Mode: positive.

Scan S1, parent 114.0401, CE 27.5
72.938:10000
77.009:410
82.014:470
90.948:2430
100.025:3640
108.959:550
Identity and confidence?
Likely magnesium adduct ion: MgC3H8NO2+.

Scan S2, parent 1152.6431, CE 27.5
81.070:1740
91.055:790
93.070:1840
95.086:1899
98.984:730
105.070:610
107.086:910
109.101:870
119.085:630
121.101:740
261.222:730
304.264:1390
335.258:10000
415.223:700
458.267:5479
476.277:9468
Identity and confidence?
By mass alone: 121.101 C9H13+, 119.085 C9H11+, 109.101 C8H13+, 107.086 C8H11+, 105.070 C8H9+, 95.086 C7H11+, 93.070 C7H9+, 91.055 C7H7+, 81.070 C6H9+.

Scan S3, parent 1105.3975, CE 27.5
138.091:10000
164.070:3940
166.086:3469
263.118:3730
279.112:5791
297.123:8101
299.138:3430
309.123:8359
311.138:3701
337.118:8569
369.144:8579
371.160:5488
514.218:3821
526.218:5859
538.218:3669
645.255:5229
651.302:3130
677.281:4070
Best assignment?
Not annotated.

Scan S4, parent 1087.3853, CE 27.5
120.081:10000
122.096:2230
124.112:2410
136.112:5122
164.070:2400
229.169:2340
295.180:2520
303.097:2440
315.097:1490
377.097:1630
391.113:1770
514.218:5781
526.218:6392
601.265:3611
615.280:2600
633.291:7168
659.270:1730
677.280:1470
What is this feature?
By mass alone: 136.112 C9H14N+, 124.112 C8H14N+, 122.096 C8H12N+, 120.081 C8H10N+. Possible markers: 120.081 (phenylalanine immonium).

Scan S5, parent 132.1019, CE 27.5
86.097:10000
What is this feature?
[M+H]+ of C6H13NO2; a weak lead is Leucine, CC(C)CC(N)C(=O)O or something close to it.
Candidates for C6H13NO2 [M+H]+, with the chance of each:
  Leucine, CC(C)CC(N)C(=O)O (0.56)
  Isoleucine, CCC(C)C(N)C(=O)O (0.08)
  something else (0.36)
Assigned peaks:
  86.097: C5H12N+ (CH2O2 lost)

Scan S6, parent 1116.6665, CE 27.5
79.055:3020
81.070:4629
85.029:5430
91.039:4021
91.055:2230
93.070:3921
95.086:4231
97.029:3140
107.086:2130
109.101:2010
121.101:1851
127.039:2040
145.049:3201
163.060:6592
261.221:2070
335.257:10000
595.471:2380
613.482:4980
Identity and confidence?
By mass alone: 121.101 C9H13+, 109.101 C8H13+, 107.086 C8H11+, 97.029 C5H5O2+, 95.086 C7H11+, 93.070 C7H9+, 91.055 C7H7+, 91.039 C3H7O3+, 85.029 C4H5O2+, 81.070 C6H9+, 79.055 C6H7+. Possible markers: 91.055 (benzyl or tropylium).

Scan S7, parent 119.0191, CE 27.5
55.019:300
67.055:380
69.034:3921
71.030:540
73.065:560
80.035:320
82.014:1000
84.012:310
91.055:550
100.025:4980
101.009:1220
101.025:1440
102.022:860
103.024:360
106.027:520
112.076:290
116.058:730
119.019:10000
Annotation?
Likely magnesium adduct ion: MgC2H7O4+.

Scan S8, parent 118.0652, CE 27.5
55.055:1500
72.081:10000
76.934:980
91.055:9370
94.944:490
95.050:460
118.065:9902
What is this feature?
Ion formula C8H8N+; adduct and structure open.

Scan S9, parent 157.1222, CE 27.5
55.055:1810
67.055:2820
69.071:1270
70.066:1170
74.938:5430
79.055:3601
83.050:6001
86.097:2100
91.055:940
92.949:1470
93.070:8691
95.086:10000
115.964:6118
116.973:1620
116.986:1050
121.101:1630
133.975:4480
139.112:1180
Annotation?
Losses from the precursor: H2O to 139.112, 2 H2O to 121.101. By mass alone: 95.086 C7H11+, 86.097 C5H12N+, 83.050 C5H7O+, 69.071 C5H9+, 67.055 C5H7+, 55.055 C4H7+. Possible markers: 86.097 (leucine or isoleucine immonium).

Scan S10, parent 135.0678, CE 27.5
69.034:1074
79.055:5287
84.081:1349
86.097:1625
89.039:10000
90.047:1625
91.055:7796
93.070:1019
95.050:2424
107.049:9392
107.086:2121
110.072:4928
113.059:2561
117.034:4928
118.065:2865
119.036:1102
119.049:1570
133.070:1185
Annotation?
Losses from the precursor: CH3NO to 90.047. By mass alone: 118.065 C8H8N+, 107.049 C7H7O+, 95.050 C6H7O+, 93.070 C7H9+, 91.055 C7H7+, 89.039 C7H5+, 86.097 C5H12N+, 84.081 C5H10N+, 79.055 C6H7+, 69.034 C4H5O+. Possible markers: 91.055 (benzyl or tropylium), 86.097 (leucine or isoleucine immonium).

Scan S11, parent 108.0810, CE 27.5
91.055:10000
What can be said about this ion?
Ion formula C7H10N+; adduct and structure open.
Assigned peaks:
  91.055: C7H7+ (NH3 lost)

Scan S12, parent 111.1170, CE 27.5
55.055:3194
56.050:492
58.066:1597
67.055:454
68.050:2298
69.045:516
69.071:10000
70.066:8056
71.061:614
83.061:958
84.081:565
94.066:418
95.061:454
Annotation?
Losses from the precursor: C3H6 to 69.071, C4H8 to 55.055. By mass alone: 69.071 C5H9+, 55.055 C4H7+.

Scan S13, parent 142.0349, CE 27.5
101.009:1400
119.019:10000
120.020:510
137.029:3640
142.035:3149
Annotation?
Likely magnesium adduct ion: MgC4H8NO3+.

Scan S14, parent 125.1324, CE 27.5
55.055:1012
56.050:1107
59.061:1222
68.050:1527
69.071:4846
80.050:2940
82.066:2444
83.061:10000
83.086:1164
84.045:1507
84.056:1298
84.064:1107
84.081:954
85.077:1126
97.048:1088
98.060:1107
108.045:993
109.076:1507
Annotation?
Best ion formula, uncertain: C9H17+.

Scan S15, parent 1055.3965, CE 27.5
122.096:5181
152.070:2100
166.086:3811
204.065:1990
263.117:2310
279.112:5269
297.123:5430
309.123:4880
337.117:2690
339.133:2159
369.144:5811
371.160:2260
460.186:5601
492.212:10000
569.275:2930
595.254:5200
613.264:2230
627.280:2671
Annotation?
By mass alone: 122.096 C8H12N+.

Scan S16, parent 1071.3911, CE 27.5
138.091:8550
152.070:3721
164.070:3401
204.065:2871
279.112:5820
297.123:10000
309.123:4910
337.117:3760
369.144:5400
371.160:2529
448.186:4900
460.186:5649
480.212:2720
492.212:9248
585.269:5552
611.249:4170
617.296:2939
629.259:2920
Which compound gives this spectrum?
No confident match or formula.

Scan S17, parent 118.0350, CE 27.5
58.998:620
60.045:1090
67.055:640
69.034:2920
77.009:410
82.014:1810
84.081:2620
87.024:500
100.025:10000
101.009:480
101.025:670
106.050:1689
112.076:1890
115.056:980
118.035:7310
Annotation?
Likely magnesium adduct ion: MgC2H8NO3+.

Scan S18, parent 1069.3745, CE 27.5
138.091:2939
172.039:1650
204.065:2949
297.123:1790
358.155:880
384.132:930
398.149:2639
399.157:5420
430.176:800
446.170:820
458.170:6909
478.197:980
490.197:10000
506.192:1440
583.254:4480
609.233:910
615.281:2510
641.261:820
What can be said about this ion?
Unknown.

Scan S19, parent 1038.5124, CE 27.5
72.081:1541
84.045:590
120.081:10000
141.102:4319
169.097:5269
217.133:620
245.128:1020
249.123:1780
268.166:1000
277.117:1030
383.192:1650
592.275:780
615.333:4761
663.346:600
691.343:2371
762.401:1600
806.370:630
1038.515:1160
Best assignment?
By mass alone: 120.081 C8H10N+, 84.045 C4H6NO+, 72.081 C4H10N+. Possible markers: 120.081 (phenylalanine immonium).

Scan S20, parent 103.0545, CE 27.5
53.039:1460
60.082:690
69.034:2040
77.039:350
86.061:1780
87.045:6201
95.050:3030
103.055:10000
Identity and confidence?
Best ion formula, uncertain: C8H7+. The call may need more than this one scan. Some main peaks are unassigned, so the spectrum may be mixed.

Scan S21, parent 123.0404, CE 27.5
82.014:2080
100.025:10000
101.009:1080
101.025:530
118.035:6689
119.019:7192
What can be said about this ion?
Likely magnesium adduct ion: MgC4H7N2O+.

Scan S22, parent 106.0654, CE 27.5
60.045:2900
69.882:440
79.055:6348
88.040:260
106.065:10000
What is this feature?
Best ion formula, uncertain: C7H8N+.
Assigned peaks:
  106.065: C7H8N+ (precursor)
  79.055: C6H7+ (HCN lost)

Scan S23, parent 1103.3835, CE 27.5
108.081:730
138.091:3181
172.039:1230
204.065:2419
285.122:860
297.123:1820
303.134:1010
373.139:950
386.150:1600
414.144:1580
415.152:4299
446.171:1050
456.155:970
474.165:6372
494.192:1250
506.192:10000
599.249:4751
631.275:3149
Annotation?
By mass alone: 108.081 C7H10N+.

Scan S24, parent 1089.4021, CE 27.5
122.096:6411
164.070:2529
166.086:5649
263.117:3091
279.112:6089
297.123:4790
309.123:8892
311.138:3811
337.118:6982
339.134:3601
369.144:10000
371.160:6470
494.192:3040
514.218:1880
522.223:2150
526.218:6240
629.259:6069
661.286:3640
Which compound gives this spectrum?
By mass alone: 122.096 C8H12N+.

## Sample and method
Species named by the depositors: Carica papaya
Mass spectrometer: Q Exactive
Project: Reference metabolome of Carica papaya, several tissues, redundant spectra removed
